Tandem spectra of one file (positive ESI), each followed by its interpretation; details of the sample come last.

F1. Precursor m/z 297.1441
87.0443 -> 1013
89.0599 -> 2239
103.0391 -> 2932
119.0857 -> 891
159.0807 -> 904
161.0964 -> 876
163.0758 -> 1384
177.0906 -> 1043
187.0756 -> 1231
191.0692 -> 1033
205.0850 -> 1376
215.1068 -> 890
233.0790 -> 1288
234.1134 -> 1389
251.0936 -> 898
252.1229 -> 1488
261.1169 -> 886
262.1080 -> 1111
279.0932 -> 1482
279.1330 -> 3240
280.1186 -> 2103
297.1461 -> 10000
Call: Precursor loses NH3 to 280.1186, H2O to 279.1330, H2O + NH3 to 262.1080, CH3NO to 252.1229. The ion is C14H21N2O5+. RT 3.0 min.

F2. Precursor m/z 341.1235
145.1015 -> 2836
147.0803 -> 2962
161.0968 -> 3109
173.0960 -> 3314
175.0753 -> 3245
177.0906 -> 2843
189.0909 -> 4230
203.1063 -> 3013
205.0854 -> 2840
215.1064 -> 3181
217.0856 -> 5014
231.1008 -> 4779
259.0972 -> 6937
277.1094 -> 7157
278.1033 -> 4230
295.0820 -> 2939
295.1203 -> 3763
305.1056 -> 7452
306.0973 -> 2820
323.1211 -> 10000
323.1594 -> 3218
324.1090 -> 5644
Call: Precursor loses C2H6O to 295.0820. Likely formula C16H20O8 ([M+H]+, ion C16H21O8+). RT 3.0 min.

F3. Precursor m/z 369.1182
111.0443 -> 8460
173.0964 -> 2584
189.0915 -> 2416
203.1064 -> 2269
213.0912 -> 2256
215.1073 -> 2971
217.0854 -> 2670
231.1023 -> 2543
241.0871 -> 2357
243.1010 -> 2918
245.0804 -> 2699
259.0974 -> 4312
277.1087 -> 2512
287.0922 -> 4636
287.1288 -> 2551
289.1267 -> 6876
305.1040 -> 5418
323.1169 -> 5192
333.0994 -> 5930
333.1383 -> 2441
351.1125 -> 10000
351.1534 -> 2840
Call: Tentative composition C17H21O9+. RT 3.0 min.

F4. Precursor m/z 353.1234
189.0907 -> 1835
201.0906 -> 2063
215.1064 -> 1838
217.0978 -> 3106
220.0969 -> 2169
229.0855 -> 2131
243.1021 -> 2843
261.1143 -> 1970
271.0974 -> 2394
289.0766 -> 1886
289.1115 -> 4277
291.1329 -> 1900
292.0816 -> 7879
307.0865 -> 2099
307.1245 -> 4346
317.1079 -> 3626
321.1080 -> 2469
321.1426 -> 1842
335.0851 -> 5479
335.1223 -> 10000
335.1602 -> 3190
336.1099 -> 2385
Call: No confident formula. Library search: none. RT 3.0 min.

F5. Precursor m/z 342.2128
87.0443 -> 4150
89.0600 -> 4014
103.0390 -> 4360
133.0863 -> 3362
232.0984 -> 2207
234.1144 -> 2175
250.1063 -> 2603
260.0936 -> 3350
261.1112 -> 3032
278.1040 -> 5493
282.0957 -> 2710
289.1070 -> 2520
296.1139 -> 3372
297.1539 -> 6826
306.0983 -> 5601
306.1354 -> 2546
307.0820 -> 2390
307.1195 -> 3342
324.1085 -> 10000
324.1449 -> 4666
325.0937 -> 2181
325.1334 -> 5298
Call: The ion is C14H32NO8+. This scan alone may not settle the call. Some main peaks are unassigned, so the spectrum may be mixed. RT 3.1 min.

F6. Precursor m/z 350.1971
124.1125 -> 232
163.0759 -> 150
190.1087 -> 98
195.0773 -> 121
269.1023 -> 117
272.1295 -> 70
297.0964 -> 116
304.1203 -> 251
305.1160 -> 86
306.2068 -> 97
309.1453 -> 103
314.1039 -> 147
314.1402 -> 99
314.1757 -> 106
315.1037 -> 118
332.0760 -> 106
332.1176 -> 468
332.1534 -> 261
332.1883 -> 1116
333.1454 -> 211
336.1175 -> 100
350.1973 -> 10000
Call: Tentative composition C19H28NO5+. This scan alone may not settle the call. RT 3.1 min.

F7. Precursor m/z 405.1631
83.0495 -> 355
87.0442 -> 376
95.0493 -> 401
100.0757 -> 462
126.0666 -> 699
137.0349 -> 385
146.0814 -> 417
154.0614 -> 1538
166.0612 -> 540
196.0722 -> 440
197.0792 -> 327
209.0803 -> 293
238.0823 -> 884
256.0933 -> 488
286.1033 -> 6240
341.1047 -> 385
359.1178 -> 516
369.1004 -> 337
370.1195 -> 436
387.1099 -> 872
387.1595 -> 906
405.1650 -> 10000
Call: Small ions: 154.0614 C6H8N3O2+, 146.0814 C6H12NO3+, 126.0666 C5H8N3O+, 100.0757 C5H10NO+, 95.0493 C6H7O+. Ranked ion formulas (unconfirmed): C16H21N8O5+ (73% of fragment height). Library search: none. RT 3.1 min.

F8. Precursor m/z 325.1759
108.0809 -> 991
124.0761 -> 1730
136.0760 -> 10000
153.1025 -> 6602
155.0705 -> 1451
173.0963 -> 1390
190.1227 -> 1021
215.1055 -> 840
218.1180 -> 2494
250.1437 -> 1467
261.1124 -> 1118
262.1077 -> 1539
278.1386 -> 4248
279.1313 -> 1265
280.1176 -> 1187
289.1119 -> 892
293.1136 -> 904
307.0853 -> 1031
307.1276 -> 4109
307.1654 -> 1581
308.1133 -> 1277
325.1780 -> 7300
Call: Precursor loses H2O to 307.1654, C2H7N to 280.1176, C2H5NO2 to 250.1437. Tentative composition C16H25N2O5+. RT 3.2 min.

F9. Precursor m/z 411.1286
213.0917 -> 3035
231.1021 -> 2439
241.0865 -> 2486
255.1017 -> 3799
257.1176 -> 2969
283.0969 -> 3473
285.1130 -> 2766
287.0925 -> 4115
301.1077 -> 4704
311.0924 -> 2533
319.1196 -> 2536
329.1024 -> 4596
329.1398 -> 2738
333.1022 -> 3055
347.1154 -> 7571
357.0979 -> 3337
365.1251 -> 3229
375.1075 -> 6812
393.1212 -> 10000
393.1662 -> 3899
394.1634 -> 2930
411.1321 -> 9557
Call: Precursor loses 2 H2O to 375.1075, 3 H2O to 357.0979. No confident formula. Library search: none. RT 3.2 min.

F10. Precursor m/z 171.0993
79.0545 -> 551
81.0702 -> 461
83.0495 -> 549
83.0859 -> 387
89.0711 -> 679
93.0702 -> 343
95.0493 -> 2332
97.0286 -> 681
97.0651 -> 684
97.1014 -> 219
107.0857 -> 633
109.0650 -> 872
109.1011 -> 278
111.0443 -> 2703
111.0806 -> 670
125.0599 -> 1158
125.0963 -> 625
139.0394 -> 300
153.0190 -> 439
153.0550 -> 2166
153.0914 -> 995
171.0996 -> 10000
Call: Small ions: 125.0599 C7H9O2+, 111.0443 C6H7O2+, 97.0651 C6H9O+, 97.0286 C5H5O2+, 95.0493 C6H7O+. No confident formula. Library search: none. RT 3.2 min.

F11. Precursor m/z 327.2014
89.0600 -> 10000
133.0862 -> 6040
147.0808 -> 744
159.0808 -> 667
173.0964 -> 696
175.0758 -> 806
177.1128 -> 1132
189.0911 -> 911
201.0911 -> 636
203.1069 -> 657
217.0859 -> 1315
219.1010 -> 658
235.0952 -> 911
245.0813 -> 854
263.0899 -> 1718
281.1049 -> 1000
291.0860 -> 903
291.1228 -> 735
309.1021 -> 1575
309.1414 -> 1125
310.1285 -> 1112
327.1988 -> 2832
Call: [M+H]+ of C14H30O8; a weak lead is heptaethylene glycol, OCCOCCOCCOCCOCCOCCOCCO or something close to it. RT 3.2 min.
Candidates for C14H30O8 [M+H]+, with the chance of each: heptaethylene glycol, OCCOCCOCCOCCOCCOCCOCCO (14%); none of these (86%)

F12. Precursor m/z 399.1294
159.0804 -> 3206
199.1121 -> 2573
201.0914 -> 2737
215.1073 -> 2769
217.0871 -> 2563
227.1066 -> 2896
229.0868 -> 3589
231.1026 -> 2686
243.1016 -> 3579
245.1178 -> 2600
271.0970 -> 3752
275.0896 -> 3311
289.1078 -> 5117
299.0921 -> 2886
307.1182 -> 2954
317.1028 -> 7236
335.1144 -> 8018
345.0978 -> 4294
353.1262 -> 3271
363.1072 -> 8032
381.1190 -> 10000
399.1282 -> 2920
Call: Likely calcium adduct ion: CaC15H28O8Na+. RT 3.2 min.

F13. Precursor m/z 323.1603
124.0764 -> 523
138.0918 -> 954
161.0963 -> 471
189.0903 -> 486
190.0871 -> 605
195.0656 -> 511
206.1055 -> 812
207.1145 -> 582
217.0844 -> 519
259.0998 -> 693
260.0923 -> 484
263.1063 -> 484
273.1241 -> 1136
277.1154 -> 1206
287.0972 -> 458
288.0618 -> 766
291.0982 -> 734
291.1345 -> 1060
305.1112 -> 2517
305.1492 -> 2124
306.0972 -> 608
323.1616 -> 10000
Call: Precursor loses H2O to 305.1492, CH4O to 291.1345. Tentative composition C16H23N2O5+. RT 3.3 min.

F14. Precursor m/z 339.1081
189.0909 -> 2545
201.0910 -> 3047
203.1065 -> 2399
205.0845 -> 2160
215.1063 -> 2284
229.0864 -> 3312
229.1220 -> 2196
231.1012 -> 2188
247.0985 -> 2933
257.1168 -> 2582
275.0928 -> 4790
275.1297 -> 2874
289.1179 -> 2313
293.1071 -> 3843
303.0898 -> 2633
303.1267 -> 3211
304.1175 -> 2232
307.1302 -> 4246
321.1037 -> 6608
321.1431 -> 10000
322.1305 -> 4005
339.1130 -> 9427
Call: Precursor loses CH2O2 + H2O to 275.0928. Tentative composition C16H19O8+. Possibly formed in the source. RT 3.3 min.

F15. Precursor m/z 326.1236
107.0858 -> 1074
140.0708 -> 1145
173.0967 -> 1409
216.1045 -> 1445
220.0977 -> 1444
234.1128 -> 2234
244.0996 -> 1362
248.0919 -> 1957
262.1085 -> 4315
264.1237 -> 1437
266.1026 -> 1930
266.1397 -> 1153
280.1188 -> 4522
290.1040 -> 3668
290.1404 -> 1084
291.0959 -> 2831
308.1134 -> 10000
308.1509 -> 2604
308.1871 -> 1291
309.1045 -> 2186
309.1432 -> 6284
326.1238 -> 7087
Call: Precursor loses H2O to 308.1134, CH2O2 to 280.1188, C2H4O2 to 266.1026, CH2O2 + H2O to 262.1085. Likely formula C15H19NO7 ([M+H]+, ion C15H20NO7+). RT 3.3 min.

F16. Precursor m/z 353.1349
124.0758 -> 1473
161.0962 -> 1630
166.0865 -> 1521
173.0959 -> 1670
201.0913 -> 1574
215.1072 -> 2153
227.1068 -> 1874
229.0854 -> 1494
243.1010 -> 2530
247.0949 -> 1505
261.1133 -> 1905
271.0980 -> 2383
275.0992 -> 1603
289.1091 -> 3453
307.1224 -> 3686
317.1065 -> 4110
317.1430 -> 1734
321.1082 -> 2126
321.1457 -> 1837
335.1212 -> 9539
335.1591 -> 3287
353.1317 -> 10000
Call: Precursor loses CH4O to 321.1082. Small ions: 124.0758 C7H10NO+. No confident formula. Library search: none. RT 3.3 min.

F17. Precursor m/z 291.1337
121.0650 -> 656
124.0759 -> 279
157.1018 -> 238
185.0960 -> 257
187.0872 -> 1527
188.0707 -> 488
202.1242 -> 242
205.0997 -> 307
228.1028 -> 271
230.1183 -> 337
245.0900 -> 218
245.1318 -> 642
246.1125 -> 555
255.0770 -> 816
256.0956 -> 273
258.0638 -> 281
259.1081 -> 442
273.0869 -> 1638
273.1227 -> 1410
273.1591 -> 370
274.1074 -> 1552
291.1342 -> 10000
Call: Precursor loses NH3 to 274.1074, H2O to 273.1227, CH4O to 259.1081, CH3NO to 246.1125. The ion is C15H19N2O4+. RT 3.3 min.

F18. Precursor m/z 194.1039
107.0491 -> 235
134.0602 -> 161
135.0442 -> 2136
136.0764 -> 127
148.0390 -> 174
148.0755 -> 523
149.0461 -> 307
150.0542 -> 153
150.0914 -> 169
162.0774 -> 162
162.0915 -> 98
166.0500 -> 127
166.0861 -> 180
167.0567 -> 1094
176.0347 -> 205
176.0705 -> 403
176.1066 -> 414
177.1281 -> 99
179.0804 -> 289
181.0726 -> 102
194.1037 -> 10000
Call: Likely siloxane background ion. RT 3.4 min.

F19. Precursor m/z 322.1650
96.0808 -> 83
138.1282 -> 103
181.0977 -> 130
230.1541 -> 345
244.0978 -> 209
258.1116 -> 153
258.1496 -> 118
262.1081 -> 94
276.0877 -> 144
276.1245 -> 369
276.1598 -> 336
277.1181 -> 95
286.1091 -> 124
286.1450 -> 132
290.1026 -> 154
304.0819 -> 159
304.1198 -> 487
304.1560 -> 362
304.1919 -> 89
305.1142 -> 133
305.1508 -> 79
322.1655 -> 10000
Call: Precursor loses 2 H2O to 286.1450, CH2O2 to 276.1598, C2H6O to 276.1245, CH2O2 + H2O to 258.1496. Likely formula C17H23NO5 ([M+H]+, ion C17H24NO5+). RT 3.4 min.

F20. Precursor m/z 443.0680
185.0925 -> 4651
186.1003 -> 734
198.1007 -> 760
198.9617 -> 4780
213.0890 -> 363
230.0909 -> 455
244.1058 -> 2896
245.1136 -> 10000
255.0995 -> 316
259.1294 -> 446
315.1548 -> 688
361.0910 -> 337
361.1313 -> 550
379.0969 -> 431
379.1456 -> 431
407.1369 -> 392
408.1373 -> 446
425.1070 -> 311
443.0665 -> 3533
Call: Ranked ion formulas (unconfirmed): C18H20ClN2O7S+ (70% of fragment height). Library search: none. RT 3.4 min.

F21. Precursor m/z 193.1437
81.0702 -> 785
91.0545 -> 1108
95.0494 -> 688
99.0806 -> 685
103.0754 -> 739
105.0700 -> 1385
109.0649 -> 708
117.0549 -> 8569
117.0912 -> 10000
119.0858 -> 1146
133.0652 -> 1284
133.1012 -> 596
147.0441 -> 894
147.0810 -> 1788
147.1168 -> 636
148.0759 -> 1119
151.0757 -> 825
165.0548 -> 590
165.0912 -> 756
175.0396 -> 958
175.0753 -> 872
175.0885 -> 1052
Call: Likely formula C9H20O4 ([M+H]+, ion C9H21O4+). RT 3.4 min.

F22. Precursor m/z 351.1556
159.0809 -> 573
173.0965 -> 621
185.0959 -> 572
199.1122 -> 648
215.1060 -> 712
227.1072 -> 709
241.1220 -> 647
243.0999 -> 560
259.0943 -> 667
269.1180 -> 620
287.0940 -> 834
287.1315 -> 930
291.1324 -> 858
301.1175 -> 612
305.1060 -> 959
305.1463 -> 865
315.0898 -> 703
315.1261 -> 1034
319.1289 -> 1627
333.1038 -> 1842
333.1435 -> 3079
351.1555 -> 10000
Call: Precursor loses CH4O to 319.1289. Tentative composition C17H23N2O6+. RT 3.4 min.

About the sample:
Source given for the study: environmental samples
Mass spectrometer: Q-Exactive
Preparation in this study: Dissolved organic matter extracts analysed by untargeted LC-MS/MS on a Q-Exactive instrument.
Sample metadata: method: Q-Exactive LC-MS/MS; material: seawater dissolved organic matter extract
Data set: DOM Scripps Pier - 02162016
